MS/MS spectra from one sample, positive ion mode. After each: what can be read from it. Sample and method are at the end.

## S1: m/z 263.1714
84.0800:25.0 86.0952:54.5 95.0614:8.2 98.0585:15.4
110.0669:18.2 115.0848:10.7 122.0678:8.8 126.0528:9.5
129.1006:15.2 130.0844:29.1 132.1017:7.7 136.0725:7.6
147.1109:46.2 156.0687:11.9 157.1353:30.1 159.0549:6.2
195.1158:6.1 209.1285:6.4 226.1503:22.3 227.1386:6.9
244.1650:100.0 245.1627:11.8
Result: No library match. Formula: undetermined. Small ions: 132.1017 C6H14NO2+, 115.0848 C5H11N2O+, 86.0952 C5H12N+, 84.0800 C5H10N+. Commonly read as 86.0952 (leucine or isoleucine immonium), 84.0800 (lysine or pipecolate immonium), though other structures fit. It comes off at 29 s.

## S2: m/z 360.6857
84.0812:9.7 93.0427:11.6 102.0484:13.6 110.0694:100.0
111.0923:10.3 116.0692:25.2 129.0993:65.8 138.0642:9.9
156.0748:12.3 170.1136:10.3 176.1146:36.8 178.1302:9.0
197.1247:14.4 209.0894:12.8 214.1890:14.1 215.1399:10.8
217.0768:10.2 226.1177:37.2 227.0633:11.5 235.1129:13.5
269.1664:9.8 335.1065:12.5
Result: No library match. Formula: undetermined. Small ions: 116.0692 C5H10NO2+, 84.0812 C5H10N+. It comes off at 116 s.

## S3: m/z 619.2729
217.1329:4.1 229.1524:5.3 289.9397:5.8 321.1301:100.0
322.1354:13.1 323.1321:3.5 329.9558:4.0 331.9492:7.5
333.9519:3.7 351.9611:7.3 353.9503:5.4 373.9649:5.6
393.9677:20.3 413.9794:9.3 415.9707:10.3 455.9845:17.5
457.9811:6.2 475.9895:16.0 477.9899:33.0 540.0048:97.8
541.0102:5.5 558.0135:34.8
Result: Ion formula C30H44NaO12+; adduct and structure open. Some main peaks are unassigned, so the spectrum may be mixed. It comes off at 234 s.

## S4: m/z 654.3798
183.1473:30.7[C10H19N2O+] 200.1365:13.2[C9H18N3O2+] 211.1463:20.9[C16H19+] 212.0979:19.4
215.1372:14.8[C10H19N2O3+] 216.0974:18.2 217.1196:16.0[C14H17O2+] 228.1290:10.6[C5H18N5O5+]
229.1532:20.0[C11H21N2O3+] 230.1119:14.3 244.1290:39.6 314.1729:48.2
325.1861:16.9 326.2086:30.2 328.2197:11.4 330.2001:14.9
427.2561:100.0[C25H35N2O4+] 428.2567:27.7 556.2736:18.3 595.3187:20.5
635.3476:9.9 652.4033:26.7
Result: Best ion formula, uncertain: C30H52N7O9+. Estimated probability 0.58. It comes off at 237 s.
Structure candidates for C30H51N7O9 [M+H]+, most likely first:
CCC(C)C(NC(=O)C(N)CC(N)=O)C(=O)N1CCCC1C(=O)N1CCCC1C(=O)NC(CC(C)C)C(=O)NC(C(=O)O)C(C)O 19%
CC(C)CC(NC(=O)C1CCCN1C(=O)C1CCCN1C(=O)C(CC(C)C)NC(=O)C(N)CC(N)=O)C(=O)NC(C(=O)O)C(C)O 9%
CC(C)CC(N)C(=O)NC(CC(N)=O)C(=O)N1CCCC1C(=O)N1CCCC1C(=O)NC(CC(C)C)C(=O)NC(C(=O)O)C(C)O (in silico) 3%
other 69%

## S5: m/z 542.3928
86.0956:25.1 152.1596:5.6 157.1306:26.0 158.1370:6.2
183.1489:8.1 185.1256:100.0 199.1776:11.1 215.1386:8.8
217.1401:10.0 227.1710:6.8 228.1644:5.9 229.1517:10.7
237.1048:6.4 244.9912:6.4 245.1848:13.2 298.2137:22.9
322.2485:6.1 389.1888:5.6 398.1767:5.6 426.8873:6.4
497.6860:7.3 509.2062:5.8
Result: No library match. Formula: undetermined. Small ions: 158.1370 C6H16N5+, 86.0956 C5H12N+. Commonly read as 86.0956 (leucine or isoleucine immonium), though other structures fit. It comes off at 310 s.

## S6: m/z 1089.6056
229.1530:19.8[C11H21N2O3+] 261.1244:11.0 286.1696:8.4 300.1910:23.8
301.1953:6.8 376.1805:15.5 383.2296:100.0 384.2252:15.6
399.2089:6.4 453.2216:7.0 454.2005:10.9 463.2565:13.8
560.3195:6.4 600.2702:10.4 601.2705:8.4 627.3493:59.0
628.3561:28.3 707.3803:13.6 790.4100:22.4 791.4332:6.4
861.4598:8.1 1089.5911:70.6[C55H81N10O13+ precursor]
Result: Tentatively CCC(C)C(NC(=O)C1CCCN1C(=O)CNC(=O)C1CCCN1C(=O)C(Cc1ccccc1)NC(=O)C1CCCN1C(=O)C(Cc1ccc(O)cc1)NC(=O)C(NC(=O)C(CC(C)C)NC(=O)C(N)CO)C(C)C)C(=O)O or a related isomer (C55H80N10O13, [M+H]+). Estimated probability 0.50. It comes off at 321 s.
Structure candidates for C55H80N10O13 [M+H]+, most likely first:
CCC(C)C(NC(=O)C1CCCN1C(=O)CNC(=O)C1CCCN1C(=O)C(Cc1ccccc1)NC(=O)C1CCCN1C(=O)C(Cc1ccc(O)cc1)NC(=O)C(NC(=O)C(CC(C)C)NC(=O)C(N)CO)C(C)C)C(=O)O 10%
other 90%

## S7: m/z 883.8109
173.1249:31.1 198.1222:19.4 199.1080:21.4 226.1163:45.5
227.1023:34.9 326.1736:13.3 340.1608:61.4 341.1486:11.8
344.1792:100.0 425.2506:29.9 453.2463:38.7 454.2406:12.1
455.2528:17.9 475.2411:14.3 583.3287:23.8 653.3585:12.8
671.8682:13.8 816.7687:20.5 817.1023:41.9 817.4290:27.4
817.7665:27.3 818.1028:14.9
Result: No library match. Formula: undetermined. It comes off at 350 s.

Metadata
Organism: Staphylococcus aureus
Acquired on: impact
Study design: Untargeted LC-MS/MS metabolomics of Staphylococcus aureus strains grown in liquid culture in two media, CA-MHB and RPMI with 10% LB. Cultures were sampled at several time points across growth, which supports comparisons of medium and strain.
Sample metadata: time: 3.75 h; medium: RPMI + 10% LB; method: positive polarity, MS2; strain: D712
Project: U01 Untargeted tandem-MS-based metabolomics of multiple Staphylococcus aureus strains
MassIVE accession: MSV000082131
